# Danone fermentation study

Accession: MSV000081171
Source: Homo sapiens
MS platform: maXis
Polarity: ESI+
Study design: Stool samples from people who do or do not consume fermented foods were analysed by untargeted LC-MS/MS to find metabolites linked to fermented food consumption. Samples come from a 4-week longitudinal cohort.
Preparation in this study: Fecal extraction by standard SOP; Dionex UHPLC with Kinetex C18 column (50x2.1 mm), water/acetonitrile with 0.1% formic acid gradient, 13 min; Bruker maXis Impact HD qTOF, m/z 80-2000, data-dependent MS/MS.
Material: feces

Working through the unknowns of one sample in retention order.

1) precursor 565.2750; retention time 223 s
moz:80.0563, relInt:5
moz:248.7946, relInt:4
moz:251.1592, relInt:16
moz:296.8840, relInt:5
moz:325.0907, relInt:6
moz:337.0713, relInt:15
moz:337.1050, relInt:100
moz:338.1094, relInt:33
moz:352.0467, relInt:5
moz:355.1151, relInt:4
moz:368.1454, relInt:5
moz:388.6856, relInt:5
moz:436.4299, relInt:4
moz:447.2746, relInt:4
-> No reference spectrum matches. Ranked ion formulas (unconfirmed): C27H42N4O7P+ (71% of fragment height).

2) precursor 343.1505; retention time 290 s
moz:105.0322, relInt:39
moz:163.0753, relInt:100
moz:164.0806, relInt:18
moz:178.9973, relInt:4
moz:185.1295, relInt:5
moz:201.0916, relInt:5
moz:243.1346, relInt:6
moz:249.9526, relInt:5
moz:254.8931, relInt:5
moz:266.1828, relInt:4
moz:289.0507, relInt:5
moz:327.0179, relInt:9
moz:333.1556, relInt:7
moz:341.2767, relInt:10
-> Tentative composition C18H24NaO5+. A better scan would help confirm this. (p = 0.81).
Peaks:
163.0753 C10H11O2+
201.0916 C13H13O2+
243.1346 C14H20NaO2+

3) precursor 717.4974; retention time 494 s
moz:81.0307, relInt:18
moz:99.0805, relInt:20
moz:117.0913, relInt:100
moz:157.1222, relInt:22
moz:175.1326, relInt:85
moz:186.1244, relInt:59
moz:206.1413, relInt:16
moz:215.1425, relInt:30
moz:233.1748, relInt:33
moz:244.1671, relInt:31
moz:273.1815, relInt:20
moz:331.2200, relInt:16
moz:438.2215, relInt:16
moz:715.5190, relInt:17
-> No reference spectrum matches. Formula: undetermined. Small ions: 117.0913 C6H13O2+, 99.0805 C6H11O+.
